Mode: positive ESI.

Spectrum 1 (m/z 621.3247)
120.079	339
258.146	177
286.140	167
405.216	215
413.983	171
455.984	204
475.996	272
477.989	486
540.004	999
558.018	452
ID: C29H45N6O9+; most likely C29H44N6O9 as [M+H]+. No structure assigned. Much of the strong signal is not assigned to this ion. RT = 2.7 min

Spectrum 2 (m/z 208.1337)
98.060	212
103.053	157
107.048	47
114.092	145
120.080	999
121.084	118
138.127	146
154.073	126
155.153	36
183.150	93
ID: Composition C12H18NO2+; not identified further. A better scan would help confirm this. (p = 0.98). RT = 2.7 min

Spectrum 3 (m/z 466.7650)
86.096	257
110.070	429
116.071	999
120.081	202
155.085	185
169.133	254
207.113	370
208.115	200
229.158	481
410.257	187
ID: Fragments with one fitting formula: 120.081 C8H10N+, 116.071 C5H10NO2+, 86.096 C5H12N+. No confident formula. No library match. RT = 2.7 min

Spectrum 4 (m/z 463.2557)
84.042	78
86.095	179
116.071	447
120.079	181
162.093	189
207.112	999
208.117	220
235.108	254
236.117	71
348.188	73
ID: Assigned ions: 207.112 C11H15N2O2+, 116.071 C5H10NO2+. Tentative composition C23H35N4O6+. (p = 0.77). RT = 2.7 min

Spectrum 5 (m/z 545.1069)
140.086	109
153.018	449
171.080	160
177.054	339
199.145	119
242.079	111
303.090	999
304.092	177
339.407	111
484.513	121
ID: Tentative composition C22H26O14P+. RT = 2.8 min

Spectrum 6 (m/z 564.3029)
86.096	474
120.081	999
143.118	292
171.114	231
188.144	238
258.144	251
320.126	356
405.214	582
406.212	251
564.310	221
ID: Tentative composition C27H42N5O8+. A better scan would help confirm this. (p = 0.83). RT = 2.8 min

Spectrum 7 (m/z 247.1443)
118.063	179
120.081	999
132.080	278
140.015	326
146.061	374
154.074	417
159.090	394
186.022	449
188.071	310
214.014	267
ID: Neutral losses: C3H9N to 188.071. Fragment formulas: 188.071 C11H10NO2+, 146.061 C9H8NO+, 120.081 C8H10N+. Tentative composition C14H19N2O2+. RT = 2.8 min

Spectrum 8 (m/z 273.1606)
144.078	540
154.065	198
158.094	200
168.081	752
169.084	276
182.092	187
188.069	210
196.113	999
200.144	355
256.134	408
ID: Neutral losses: NH3 to 256.134. Tentative composition C16H21N2O2+. A better scan would help confirm this. RT = 2.9 min

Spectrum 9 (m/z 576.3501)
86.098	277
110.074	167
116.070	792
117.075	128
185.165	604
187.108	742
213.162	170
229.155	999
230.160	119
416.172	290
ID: Tentative composition C28H46N7O6+. The call may need more than this one scan. (p = 0.69). RT = 2.9 min.
Chance of each structure for C28H45N7O6 [M+H]+: CC(C)CC(NC(=O)C1CCCN1C(=O)C(CC(C)C)NC(=O)C(N)Cc1cnc[nH]1)C(=O)N1CCCC1C(=O)O 0.24; none of these 0.76

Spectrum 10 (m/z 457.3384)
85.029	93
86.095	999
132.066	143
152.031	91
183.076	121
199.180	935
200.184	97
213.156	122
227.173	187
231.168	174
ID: Tentative composition C23H45N4O5+. (p = 0.58). RT = 2.9 min

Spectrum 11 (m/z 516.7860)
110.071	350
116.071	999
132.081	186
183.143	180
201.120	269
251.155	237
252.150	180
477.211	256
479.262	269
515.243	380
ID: Fragments with one fitting formula: 132.081 C9H10N+, 116.071 C5H10NO2+, 110.071 C5H8N3+. No confident formula. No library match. RT = 2.9 min

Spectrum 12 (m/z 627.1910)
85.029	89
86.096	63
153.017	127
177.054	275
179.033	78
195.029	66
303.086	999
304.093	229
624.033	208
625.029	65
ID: Neutral losses: C12H20O10 to 303.086. Assigned ions: 303.086 C16H15O6+, 177.054 C10H9O3+. C28H35O16+; most likely C28H34O16 as [M+H]+. No structure assigned. (p = 0.87). RT = 2.9 min

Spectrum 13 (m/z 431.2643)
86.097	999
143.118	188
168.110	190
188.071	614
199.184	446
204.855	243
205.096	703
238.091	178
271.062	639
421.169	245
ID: Composition C23H35N4O4+; not identified further. A better scan would help confirm this. Much of the strong signal is not assigned to this ion. RT = 2.9 min

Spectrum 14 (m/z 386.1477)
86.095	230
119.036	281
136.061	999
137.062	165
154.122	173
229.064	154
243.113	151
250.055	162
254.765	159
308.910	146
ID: No confident formula. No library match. RT = 2.9 min

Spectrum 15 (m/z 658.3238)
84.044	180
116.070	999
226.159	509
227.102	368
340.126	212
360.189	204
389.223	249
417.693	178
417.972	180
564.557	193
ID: Fragments with one fitting formula: 116.070 C5H10NO2+, 84.044 C4H6NO+. No confident formula. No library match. RT = 3.0 min

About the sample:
Organism: Bacteroides dorei
Mass spectrometer: maXis
Method: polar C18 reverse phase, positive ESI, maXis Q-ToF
Time: 72 h anaerobic incubation
Extract: methanol
Medium: fecal culture medium with bile salts
Strain: Bacteroides dorei CL02T00C15
Material: bacterial culture
Dataset: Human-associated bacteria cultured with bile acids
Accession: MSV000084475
